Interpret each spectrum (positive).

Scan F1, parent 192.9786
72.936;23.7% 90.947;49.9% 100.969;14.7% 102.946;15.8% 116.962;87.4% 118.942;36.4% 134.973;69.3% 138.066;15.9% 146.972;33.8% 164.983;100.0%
Likely inorganic or metal-containing ion. Confidence 0.80. Elutes at 13.3 min.

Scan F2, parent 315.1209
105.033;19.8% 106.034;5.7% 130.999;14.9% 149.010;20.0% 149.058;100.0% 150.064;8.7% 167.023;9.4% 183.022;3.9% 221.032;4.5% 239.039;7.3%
Best ion formula, uncertain: C18H19O5+. A better scan would help confirm this. Elutes at 13.6 min.

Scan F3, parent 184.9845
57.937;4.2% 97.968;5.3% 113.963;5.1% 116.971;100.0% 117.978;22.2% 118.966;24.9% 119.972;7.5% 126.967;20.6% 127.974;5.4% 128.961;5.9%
Likely inorganic or metal-containing ion. Confidence 0.80. Elutes at 13.2 min.

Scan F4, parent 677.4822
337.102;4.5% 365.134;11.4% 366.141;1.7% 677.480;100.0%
Ion formula C34H70NaO11+; adduct and structure open. This ion alone may not settle the call. Elutes at 8.4 min.

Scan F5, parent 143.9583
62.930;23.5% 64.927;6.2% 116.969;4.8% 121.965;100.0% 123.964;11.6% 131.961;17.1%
Likely inorganic or metal-containing ion. Confidence 0.80. Elutes at 11.4 min.

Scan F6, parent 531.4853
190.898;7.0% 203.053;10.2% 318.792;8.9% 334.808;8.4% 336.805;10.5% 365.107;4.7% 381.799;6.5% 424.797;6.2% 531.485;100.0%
Ion formula C32H64N2NaO2+; adduct and structure open. This ion alone may not settle the call. Elutes at 11.2 min.

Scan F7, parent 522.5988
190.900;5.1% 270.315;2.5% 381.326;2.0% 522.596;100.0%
Best ion formula, uncertain: C36H76N+. Elutes at 11.6 min.

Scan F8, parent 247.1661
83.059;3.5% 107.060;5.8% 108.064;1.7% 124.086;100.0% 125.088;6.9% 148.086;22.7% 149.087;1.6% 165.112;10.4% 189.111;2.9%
Best ion formula, uncertain: C12H19N6+. Confidence 0.74. Elutes at 13.1 min.
Fragment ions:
m/z 107.060 C6H7N2+
m/z 124.086 C6H10N3+
m/z 148.086 C8H10N3+

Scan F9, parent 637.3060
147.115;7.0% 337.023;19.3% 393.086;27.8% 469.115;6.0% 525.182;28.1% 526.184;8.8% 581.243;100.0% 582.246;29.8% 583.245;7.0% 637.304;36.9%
Best ion formula, uncertain: C33H51O8P2+. Confidence 0.58. Elutes at 8.8 min.
Structure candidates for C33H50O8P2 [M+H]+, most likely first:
CC(C)(C)c1ccc(OP2(=O)OCC3(CO2)COP(=O)(Oc2ccc(C(C)(C)C)cc2C(C)(C)C)OC3)c(C(C)(C)C)c1, p=0.47
none of these, p=0.53
Fragment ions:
m/z 393.086 C15H23O8P2+
m/z 469.115 C21H27O8P2+
m/z 525.182 C25H35O8P2+
m/z 581.243 C29H43O8P2+
m/z 637.304 C33H51O8P2+ precursor

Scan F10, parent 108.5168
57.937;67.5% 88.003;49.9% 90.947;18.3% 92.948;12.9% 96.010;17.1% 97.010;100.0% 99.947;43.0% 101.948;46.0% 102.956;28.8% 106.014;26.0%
Likely inorganic or metal-containing ion. A better scan would help confirm this. Confidence 0.76. Elutes at 13.2 min.

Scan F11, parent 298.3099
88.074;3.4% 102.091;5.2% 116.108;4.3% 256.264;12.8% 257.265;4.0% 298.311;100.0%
Tentatively Hexadecanoic acid propylamide, CCCCCCCCCCCCCCCC(=O)NCCC or a related isomer (C19H39NO, [M+H]+). Confidence 0.51. Elutes at 9.3 min.
Structure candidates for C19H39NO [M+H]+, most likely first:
Hexadecanoic acid propylamide, CCCCCCCCCCCCCCCC(=O)NCCC, p=0.35
Palmitoylisopropylamide, CCCCCCCCCCCCCCCC(=O)NC(C)C, p=0.04
none of these, p=0.61
Fragment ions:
m/z 102.091 C5H12NO+
m/z 116.108 C6H14NO+
m/z 256.264 C16H34NO+
m/z 298.311 C19H40NO+ precursor

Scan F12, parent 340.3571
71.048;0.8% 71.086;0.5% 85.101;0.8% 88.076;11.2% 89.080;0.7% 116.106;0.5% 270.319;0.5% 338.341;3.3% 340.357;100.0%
Ion C22H46NO+, likely [M+H]+ of C22H45NO; structure open. A better scan would help confirm this. Confidence 0.92. Elutes at 10.0 min.
Structure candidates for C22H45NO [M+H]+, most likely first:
N-octadecylbutanamide, CCCCCCCCCCCCCCCCCCNC(=O)CCC, p=0.10
4-octadecylmorpholine, CCCCCCCCCCCCCCCCCCN1CCOCC1, p=0.05
2-methyl-N-octadecylpropanamide, CCCCCCCCCCCCCCCCCCNC(=O)C(C)C, p=0.03
none of these, p=0.82
Fragment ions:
m/z 71.086 C5H11+
m/z 85.101 C6H13+
m/z 88.076 C4H10NO+
m/z 116.106 C6H14NO+
m/z 340.357 C22H46NO+ precursor

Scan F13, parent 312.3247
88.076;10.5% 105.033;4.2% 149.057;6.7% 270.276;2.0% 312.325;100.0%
Ion C20H42NO+, likely [M+H]+ of C20H41NO; structure open. Elutes at 9.4 min.

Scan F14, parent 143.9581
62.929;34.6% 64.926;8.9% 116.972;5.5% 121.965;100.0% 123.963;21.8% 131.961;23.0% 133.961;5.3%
Likely inorganic or metal-containing ion. Confidence 0.80. Elutes at 12.5 min.

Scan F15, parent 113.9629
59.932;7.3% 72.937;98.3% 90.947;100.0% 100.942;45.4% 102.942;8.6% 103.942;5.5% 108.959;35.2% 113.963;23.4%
Likely inorganic or metal-containing ion. Confidence 0.80. Elutes at 13.3 min.

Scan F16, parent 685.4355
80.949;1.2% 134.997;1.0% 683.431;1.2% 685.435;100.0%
Ion formula C42H63NaO4P+; adduct and structure open. This ion alone may not settle the call. Elutes at 11.8 min.

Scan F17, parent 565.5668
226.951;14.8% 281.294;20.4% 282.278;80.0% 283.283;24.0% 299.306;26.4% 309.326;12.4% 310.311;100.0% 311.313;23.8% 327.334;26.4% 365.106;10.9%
Tentatively N-[2-(hexadecanoylamino)ethyl]octadecanamide, CCCCCCCCCCCCCCCCCC(=O)NCCNC(=O)CCCCCCCCCCCCCCC or a related isomer (C36H72N2O2, [M+H]+). A better scan would help confirm this. Confidence 0.59. Elutes at 13.1 min.
Structure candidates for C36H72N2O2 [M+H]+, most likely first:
N-[2-(hexadecanoylamino)ethyl]octadecanamide, CCCCCCCCCCCCCCCCCC(=O)NCCNC(=O)CCCCCCCCCCCCCCC, p=0.59
none of these, p=0.41
Fragment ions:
m/z 281.294 C18H37N2+
m/z 282.278 C18H36NO+
m/z 299.306 C18H39N2O+
m/z 309.326 C20H41N2+
m/z 310.311 C20H40NO+

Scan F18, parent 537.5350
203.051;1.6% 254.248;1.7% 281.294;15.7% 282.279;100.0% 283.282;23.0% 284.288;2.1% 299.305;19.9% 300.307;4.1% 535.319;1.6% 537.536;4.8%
Tentatively N-[2-(hexadecanoylamino)ethyl]hexadecanamide, CCCCCCCCCCCCCCCC(=O)NCCNC(=O)CCCCCCCCCCCCCCC or a related isomer (C34H68N2O2, [M+H]+). Confidence 0.68. Elutes at 12.0 min.
Structure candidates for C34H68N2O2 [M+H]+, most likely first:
N-[2-(hexadecanoylamino)ethyl]hexadecanamide, CCCCCCCCCCCCCCCC(=O)NCCNC(=O)CCCCCCCCCCCCCCC, p=0.68
none of these, p=0.32
Fragment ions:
m/z 281.294 C18H37N2+
m/z 282.279 C18H36NO+
m/z 299.305 C18H39N2O+
m/z 537.536 C34H69N2O2+ precursor

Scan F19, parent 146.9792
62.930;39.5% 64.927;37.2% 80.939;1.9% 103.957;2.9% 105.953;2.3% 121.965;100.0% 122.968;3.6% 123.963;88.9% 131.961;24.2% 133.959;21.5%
Likely inorganic or metal-containing ion. Confidence 0.80. Elutes at 13.1 min.

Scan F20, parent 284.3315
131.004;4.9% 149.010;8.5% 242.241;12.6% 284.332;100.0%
Best ion formula, uncertain: C19H42N+. Elutes at 8.2 min.

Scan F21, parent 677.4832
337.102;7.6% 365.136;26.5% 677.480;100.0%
Ion formula C34H70NaO11+; adduct and structure open. This ion alone may not settle the call. Elutes at 8.5 min.

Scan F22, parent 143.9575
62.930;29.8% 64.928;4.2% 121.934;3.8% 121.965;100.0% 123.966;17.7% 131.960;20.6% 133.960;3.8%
Likely inorganic or metal-containing ion. Confidence 0.80. Elutes at 12.1 min.

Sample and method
Mass spectrometer: maXis
Run type: blank
Method: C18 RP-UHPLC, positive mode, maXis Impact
Project: GFOP - Food - Plate3 fermentedLQ
